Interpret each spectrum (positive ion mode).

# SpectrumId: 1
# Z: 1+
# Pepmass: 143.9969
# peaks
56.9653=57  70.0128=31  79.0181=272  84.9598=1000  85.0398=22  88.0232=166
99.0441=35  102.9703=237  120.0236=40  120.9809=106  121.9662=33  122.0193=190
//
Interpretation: Likely inorganic or metal-containing ion. This scan alone may not settle the call. Observed at 108 s.

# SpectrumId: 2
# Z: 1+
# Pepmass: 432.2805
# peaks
80.9479=59  87.0441=34  89.0598=1000[C4H9O2+ (piece *CCOCCO)]  133.0859=604[C6H13O3+ (piece *CCOCCOCCO)]  134.1172=37  139.1650=28
177.1122=131[C8H17O4+ (piece *CCOCCOCCOCCO)]  221.1395=40  349.9968=33  415.2549=153[C18H39O10+ (loss of NH3)]
//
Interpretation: [M+NH4]+ of C18H38O10, probably Nonaethylene glycol, OCCOCCOCCOCCOCCOCCOCCOCCOCCO. Observed at 103 s.
Chance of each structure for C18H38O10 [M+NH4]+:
Nonaethylene glycol, OCCOCCOCCOCCOCCOCCOCCOCCOCCO, p=0.88
not listed, p=0.12

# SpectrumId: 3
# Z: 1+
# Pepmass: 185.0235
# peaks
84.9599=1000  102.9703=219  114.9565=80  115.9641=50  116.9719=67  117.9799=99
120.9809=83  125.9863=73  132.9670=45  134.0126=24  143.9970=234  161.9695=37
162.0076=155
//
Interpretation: Reads as calcium adduct ion (CaC5H9N2O3+). Observed at 101 s.

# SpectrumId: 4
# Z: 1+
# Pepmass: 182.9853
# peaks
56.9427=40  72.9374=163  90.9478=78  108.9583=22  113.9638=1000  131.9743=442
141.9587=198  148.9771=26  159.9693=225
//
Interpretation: Likely inorganic or metal-containing ion. Observed at 100 s.

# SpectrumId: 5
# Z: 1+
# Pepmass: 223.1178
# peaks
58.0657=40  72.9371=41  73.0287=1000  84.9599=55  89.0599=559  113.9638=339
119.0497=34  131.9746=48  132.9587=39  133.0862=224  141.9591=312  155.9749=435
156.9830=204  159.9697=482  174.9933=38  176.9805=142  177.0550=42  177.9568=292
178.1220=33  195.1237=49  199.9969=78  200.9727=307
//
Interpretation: [M+H]+ of C9H18O6; best candidate, uncertain: 2-[2-[2-(2-hydroxyethoxy)ethoxy]ethoxy]ethyl formate, O=COCCOCCOCCOCCO. Some main peaks are unassigned, so the spectrum may be mixed. Observed at 101 s.

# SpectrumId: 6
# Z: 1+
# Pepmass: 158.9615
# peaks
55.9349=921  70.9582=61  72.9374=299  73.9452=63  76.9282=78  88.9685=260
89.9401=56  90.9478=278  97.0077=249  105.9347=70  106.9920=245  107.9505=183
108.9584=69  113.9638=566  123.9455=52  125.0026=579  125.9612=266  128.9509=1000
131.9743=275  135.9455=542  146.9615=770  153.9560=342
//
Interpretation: Likely inorganic or metal-containing ion. Observed at 99 s.

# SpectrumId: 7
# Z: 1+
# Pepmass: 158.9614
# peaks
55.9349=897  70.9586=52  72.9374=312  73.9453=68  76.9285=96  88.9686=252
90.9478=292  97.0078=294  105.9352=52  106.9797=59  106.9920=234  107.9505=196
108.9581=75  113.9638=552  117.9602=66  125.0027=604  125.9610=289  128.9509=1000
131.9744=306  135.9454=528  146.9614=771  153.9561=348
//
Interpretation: Likely inorganic or metal-containing ion. Observed at 109 s.

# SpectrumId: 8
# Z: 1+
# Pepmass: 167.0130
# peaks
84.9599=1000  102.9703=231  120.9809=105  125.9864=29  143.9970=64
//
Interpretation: Likely inorganic or metal-containing ion. Observed at 110 s.

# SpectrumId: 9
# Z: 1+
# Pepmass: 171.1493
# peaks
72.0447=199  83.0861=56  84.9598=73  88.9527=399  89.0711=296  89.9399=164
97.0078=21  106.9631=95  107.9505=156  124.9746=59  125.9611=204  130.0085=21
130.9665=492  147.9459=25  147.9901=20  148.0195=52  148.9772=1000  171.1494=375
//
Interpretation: Tentative composition C9H19N2O+. Some main peaks are unassigned, so the spectrum may be mixed. Observed at 102 s.

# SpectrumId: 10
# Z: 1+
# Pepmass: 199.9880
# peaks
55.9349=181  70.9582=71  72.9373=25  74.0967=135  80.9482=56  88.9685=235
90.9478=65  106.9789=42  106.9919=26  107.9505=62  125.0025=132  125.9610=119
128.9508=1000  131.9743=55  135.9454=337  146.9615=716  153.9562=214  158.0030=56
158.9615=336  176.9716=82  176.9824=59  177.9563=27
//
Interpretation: Likely inorganic or metal-containing ion. Observed at 104 s.

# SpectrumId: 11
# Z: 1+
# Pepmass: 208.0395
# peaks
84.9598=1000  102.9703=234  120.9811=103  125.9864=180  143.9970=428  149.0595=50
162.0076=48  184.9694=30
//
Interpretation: Reads as calcium adduct ion (CaC7H10N3O2+). Observed at 106 s.

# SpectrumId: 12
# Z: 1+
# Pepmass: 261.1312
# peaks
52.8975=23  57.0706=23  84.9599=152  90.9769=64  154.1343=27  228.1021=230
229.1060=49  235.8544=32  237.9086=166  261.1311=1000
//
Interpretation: The ion is C10H22NaO6+. Another ion of the same compound would help confirm this. Observed at 109 s.

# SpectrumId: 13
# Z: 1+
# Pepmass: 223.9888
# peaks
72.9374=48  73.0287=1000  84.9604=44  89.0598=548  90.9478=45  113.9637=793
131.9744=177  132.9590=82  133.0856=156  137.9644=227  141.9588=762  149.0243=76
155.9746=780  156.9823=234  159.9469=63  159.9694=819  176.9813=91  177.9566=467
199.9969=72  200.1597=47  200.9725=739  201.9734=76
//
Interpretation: Likely inorganic or metal-containing ion. Observed at 110 s.

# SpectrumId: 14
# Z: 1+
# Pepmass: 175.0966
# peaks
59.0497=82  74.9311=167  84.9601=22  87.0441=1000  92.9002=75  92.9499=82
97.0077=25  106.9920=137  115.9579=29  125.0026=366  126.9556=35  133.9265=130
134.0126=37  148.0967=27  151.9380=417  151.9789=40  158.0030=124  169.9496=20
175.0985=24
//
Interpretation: The ion is C8H15O4+. This scan alone may not settle the call. Some main peaks are unassigned, so the spectrum may be mixed. Observed at 103 s.

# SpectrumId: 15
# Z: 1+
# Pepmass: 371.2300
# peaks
73.0287=138[C3H5O2+]  87.0441=53[C4H7O2+]  89.0598=1000[C4H9O2+]  108.0448=25  133.0860=535[C6H13O3+]  156.0116=30
177.1123=149[C8H17O4+ (loss of C8H18O5)]  327.2020=70[C14H31O8+ (loss of C2H4O)]  335.0489=36  353.0601=103
//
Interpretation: [M+H]+ of C16H34O9; probably Octaethylene glycol, OCCOCCOCCOCCOCCOCCOCCOCCO or a near isomer. Observed at 111 s.
Chance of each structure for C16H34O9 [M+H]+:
Octaethylene glycol, OCCOCCOCCOCCOCCOCCOCCOCCO, p=0.46
not listed, p=0.54

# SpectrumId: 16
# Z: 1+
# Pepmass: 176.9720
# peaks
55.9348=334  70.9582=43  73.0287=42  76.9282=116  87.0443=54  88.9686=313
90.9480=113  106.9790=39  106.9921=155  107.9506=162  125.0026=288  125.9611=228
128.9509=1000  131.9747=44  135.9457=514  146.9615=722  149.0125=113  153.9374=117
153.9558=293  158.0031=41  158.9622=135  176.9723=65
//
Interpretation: Likely inorganic or metal-containing ion. Observed at 107 s.

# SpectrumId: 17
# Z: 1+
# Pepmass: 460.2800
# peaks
73.0286=510[C3H5O2+]  89.0599=1000  127.8935=59  133.0862=527  177.1121=135  396.2093=59
//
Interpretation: Tentative composition C25H38N3O5+. Another ion of the same compound would help confirm this. Observed at 108 s.

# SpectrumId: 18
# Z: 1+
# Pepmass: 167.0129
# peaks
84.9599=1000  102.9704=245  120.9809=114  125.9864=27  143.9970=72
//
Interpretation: Likely inorganic or metal-containing ion. Observed at 99 s.

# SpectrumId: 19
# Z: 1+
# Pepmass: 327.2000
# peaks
73.0289=83[C3H5O2+]  87.0442=61[C4H7O2+]  89.0598=1000[C4H9O2+ (piece *CCOCCO)]  133.0860=570[C6H13O3+ (piece *CCOCCOCCO)]  177.1126=111[C8H17O4+ (piece *CCOCCOCCOCCO)]  238.0860=100
282.0754=84  283.1747=94[C12H27O7+ (loss of C2H4O)]  310.1079=78  327.2007=53[precursor]
//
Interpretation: [M+H]+ of C14H30O8, probably heptaethylene glycol, OCCOCCOCCOCCOCCOCCOCCO. Class: Organooxygen compounds. Observed at 111 s.
Chance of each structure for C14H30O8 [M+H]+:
heptaethylene glycol, OCCOCCOCCOCCOCCOCCOCCO, p=0.73
not listed, p=0.27

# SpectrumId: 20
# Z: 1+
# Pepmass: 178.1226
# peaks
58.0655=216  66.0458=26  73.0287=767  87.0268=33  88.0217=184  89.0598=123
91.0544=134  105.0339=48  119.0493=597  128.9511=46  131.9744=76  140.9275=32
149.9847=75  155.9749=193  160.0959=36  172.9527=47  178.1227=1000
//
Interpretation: Tentative composition C11H16NO+. Observed at 103 s.

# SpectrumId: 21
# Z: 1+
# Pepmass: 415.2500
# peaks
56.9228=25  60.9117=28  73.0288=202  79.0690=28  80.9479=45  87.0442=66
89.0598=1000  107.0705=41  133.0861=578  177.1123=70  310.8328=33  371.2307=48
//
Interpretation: Formula candidates: C22H39O5S+ (73% of fragment height). The first would be C22H38O5S as [M+H]+. Under C22H39O5S+: fragment formulas: 107.0705 C4H11O3+, 87.0442 C4H7O2+, 73.0288 C3H5O2+. Observed at 101 s.

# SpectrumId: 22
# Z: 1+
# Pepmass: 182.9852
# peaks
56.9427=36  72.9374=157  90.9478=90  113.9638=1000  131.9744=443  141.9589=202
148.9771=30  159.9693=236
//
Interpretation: Likely inorganic or metal-containing ion. Observed at 113 s.

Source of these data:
Instrument: Q Exactive
Preparation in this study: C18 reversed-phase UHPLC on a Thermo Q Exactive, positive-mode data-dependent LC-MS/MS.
Material: standard mix
Method: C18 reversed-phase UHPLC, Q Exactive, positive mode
Run type: standard
Project: EMP 500 Metabolomics
Keywords: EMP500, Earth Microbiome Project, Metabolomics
